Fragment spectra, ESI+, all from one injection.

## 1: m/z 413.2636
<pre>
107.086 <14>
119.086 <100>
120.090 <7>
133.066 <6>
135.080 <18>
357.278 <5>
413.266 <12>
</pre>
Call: Fragment formulas: 135.080 C9H11O+, 133.066 C9H9O+, 119.086 C9H11+, 107.086 C8H11+. Ion formula probably C24H38NaO4+. May be an in-source fragment. Estimated probability 0.85. It comes off at 8.5 min.

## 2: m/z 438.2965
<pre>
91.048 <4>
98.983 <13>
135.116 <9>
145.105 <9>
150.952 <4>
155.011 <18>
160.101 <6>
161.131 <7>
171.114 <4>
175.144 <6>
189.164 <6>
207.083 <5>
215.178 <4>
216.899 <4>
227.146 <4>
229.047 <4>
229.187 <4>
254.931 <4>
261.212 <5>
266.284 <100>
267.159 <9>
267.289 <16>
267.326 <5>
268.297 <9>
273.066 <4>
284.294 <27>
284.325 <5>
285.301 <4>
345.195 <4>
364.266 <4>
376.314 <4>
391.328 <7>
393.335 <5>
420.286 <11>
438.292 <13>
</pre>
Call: Fragments: 420.286 C21H43NO5P+, 284.294 C18H38NO+, 266.284 C18H36N+, 155.011 C3H8O5P+, 135.116 C10H15+, 98.983 H4O4P+. Probably LPE O-16:1, C21H44NO6P, as [M+H]+. Estimated probability 0.83. It comes off at 9.4 min.

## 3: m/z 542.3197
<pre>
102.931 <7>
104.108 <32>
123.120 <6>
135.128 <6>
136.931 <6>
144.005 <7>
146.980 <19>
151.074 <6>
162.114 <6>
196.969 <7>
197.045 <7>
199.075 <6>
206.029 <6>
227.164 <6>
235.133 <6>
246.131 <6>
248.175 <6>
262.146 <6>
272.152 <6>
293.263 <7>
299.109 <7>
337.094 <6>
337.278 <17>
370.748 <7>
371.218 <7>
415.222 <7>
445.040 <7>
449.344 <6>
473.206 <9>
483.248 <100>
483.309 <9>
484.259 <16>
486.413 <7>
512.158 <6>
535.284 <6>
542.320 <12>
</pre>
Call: Main product ions: 483.248 C23H41NaO7P+, 371.218 C16H36O7P+, 104.108 C5H14NO+. Tentatively the lipid LPC 18:2 (C26H50NO7P, [M+Na]+). Estimated probability 0.58. It comes off at 8.8 min.

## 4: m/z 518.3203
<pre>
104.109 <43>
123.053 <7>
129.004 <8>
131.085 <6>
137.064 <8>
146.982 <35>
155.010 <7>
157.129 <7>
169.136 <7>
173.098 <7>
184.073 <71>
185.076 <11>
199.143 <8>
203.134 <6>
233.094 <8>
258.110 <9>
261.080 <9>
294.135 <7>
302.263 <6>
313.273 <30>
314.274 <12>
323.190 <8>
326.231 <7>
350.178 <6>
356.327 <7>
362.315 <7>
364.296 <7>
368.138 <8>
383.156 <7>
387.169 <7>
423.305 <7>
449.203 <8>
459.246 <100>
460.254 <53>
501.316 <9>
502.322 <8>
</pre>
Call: Probably LPC 16:0, C24H50NO7P, as [M+Na]+. Estimated probability 0.82. It comes off at 9.2 min.

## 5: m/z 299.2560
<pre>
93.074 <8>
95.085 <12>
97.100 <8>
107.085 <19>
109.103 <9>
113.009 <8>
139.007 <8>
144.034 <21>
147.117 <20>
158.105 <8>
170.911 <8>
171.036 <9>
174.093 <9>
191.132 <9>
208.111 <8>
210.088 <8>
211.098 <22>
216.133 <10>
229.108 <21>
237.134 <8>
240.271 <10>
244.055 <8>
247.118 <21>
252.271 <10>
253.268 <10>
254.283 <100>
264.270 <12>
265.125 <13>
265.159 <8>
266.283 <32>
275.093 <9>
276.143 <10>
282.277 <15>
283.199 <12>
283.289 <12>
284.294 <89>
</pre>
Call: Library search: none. Formula: undetermined. By mass alone: 97.100 C7H13+. It comes off at 8.6 min.

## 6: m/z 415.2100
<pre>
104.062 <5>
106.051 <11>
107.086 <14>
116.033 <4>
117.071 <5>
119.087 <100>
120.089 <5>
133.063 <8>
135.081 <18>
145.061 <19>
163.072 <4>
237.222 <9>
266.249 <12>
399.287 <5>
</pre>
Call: Main product ions: 237.222 C16H29O+, 135.081 C9H11O+, 133.063 C7H10NaO+, 119.087 C9H11+, 117.071 C9H9+, 107.086 C8H11+. Ion formula probably C22H32NaO6+. Class: Prenol lipids. Estimated probability 0.68. It comes off at 8.9 min.
Ranked candidates for C22H32O6 [M+Na]+: 0.45 CC(=O)OC1(C)C(OC(=O)C2(C)OC2C)CCC2(C)CC(=O)C(=C(C)C)CC21; 0.55 none of these

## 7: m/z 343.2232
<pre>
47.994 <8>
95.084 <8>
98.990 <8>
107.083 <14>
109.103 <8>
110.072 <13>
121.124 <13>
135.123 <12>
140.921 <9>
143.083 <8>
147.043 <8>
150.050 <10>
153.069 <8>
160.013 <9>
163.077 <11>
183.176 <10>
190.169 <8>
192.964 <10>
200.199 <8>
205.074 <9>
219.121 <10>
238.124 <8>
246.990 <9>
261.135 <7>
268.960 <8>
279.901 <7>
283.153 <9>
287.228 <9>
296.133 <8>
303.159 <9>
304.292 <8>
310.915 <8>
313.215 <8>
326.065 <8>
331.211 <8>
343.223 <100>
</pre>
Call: Main product ions: 183.176 C12H23O+, 153.069 C12H9+. Ion formula probably C20H32NaO3+. It comes off at 9.4 min.

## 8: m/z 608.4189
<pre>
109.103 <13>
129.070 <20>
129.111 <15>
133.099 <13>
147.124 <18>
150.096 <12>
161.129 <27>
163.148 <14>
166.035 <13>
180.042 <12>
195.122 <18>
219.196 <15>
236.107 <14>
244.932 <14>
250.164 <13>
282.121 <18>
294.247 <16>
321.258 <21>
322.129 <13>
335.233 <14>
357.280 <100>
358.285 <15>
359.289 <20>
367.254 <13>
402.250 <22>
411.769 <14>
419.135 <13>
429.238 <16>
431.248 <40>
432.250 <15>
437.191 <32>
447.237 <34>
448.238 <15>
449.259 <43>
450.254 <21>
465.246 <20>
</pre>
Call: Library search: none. Formula: undetermined. By mass alone: 163.148 C12H19+, 147.124 C5H15N4O+, 129.070 C10H9+. It comes off at 8.4 min.

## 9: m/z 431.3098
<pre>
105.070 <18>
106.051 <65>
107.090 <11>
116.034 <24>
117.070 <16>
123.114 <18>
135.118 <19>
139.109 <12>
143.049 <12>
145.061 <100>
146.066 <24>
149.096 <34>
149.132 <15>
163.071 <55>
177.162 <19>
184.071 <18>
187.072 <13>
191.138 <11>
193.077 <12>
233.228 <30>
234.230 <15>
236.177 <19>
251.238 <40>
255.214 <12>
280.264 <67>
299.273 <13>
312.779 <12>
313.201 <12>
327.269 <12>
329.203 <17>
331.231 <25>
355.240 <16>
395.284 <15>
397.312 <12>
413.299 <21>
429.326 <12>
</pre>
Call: C22H43N2O6+; most likely C22H42N2O6 as [M+H]+. No structure assigned. Class: Carboxylic acids and derivatives. This scan alone may not settle the call. Estimated probability 0.90. It comes off at 9.3 min.
Ranked candidates for C22H42N2O6 [M+H]+: 0.24 N-3-hydroxy-13-methyl-hexadecanoyl glycyl-serine, CC(C)CCCCCCCCCCCC(O)CC(=O)NCC(=O)NC(CO)C(=O)O; 0.04 CCCCCCCCCCCCCCC(O)CC(=O)NCC(=O)NC(CO)C(=O)O (in silico); 0.72 none of these

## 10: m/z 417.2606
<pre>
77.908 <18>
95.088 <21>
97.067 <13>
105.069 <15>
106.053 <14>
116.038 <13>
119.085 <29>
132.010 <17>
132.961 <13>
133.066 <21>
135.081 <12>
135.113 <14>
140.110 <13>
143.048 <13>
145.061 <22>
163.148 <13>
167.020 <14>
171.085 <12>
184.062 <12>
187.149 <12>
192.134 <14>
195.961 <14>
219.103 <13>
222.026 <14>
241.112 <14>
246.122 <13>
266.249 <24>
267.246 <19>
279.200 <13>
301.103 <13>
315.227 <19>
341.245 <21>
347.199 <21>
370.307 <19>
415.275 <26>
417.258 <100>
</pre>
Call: Ion formula probably C23H38NaO5+. This scan alone may not settle the call. Much of the strong signal is not assigned to this ion. It comes off at 9.2 min.

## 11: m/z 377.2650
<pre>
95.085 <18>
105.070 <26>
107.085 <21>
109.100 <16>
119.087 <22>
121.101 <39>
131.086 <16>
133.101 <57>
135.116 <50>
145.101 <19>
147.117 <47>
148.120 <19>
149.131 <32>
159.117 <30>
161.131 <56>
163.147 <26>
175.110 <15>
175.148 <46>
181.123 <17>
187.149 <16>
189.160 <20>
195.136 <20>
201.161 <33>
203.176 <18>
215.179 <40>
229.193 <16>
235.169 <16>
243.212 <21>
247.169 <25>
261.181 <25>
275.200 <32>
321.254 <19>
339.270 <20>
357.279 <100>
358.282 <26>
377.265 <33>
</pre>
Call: Peaks explained: 135.116 C10H15+, 133.101 C10H13+. Ion formula probably C23H37O4+. Estimated probability 0.79. It comes off at 8.4 min.

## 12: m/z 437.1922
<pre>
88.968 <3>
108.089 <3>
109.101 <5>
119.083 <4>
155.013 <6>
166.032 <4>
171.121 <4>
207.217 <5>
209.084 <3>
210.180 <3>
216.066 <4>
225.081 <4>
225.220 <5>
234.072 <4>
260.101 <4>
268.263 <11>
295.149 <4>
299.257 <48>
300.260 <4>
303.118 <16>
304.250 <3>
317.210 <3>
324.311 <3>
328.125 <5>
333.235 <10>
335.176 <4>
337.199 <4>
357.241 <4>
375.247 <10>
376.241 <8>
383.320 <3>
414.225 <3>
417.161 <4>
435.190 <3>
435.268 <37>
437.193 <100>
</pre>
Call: Fragments: 303.118 C15H20NaO5+, 295.149 C23H19+, 109.101 C8H13+. Ion formula probably C24H30NaO6+. It comes off at 8.5 min.

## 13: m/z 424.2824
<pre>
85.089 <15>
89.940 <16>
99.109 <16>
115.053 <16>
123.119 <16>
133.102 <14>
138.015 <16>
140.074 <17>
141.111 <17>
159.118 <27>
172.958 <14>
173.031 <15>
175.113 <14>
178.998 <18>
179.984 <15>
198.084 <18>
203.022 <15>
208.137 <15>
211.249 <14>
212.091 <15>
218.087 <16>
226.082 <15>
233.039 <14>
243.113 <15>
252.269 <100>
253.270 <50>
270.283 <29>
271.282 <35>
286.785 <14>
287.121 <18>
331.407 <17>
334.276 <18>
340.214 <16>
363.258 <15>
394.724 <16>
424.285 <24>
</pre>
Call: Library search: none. Formula: undetermined. By mass alone: 159.118 C12H15+, 133.102 C10H13+. It comes off at 8.8 min.

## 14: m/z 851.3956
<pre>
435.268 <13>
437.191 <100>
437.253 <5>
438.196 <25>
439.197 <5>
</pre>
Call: Ion formula probably C48H60NaO12+. Estimated probability 0.79. It comes off at 8.6 min.

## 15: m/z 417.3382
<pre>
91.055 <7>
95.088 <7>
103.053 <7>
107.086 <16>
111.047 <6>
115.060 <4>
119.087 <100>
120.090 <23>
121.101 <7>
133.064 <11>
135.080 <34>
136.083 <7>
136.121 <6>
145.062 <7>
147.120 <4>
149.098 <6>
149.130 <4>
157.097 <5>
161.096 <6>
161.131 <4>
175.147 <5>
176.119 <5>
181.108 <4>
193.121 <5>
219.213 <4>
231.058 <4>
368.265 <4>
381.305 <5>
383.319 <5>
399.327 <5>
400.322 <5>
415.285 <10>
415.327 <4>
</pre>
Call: Main product ions: 135.080 C9H11O+, 133.064 C9H9O+, 119.087 C9H11+, 107.086 C8H11+. Ion formula probably C27H45O3+. Estimated probability 0.66. It comes off at 8.8 min.
Ranked candidates for C27H44O3 [M+H]+: 0.25 Calcitriol, C=C1C(=CC=C2CCCC3(C)C2CCC3C(C)CCCC(C)(C)O)CC(O)CC1O; 0.14 Secalciferol, C=C1CCC(O)CC1=CC=C1CCCC2(C)C1CCC2C(C)CCC(O)C(C)(C)O; 0.04 Tacalcitol, C=C1C(=CC=C2CCCC3(C)C2CCC3C(C)CCC(O)C(C)C)CC(O)CC1O; 0.57 none of these

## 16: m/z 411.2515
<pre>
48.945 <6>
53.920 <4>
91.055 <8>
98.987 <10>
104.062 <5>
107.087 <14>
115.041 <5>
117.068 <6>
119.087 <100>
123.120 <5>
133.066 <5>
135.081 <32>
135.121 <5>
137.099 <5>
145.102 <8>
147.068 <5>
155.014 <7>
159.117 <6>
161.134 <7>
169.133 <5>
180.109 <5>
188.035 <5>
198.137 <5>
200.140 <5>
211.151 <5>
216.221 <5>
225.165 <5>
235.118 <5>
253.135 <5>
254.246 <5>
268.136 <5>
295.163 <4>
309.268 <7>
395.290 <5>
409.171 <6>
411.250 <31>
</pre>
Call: Fragment formulas: 135.081 C9H11O+, 119.087 C9H11+. Ion formula probably C26H35O4+. Estimated probability 0.57. It comes off at 8.0 min.
Ranked candidates for C26H34O4 [M+H]+: 0.06 CCC(C)C1OC(c2ccc(C)c(C)c2)OC2COC(c3ccc(C)c(C)c3)OC21; 0.05 CCc1ccc(C2OC3COC(c4ccc(CC)cc4)OC3C(C(C)CC)O2)cc1; 0.89 none of these

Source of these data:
Source: Homo sapiens
Acquired on: maXis
Study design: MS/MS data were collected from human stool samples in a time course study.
Material: stool
Method: maXis instrument, MS/MS
Project: Human Stool Study from Human Stool
Repository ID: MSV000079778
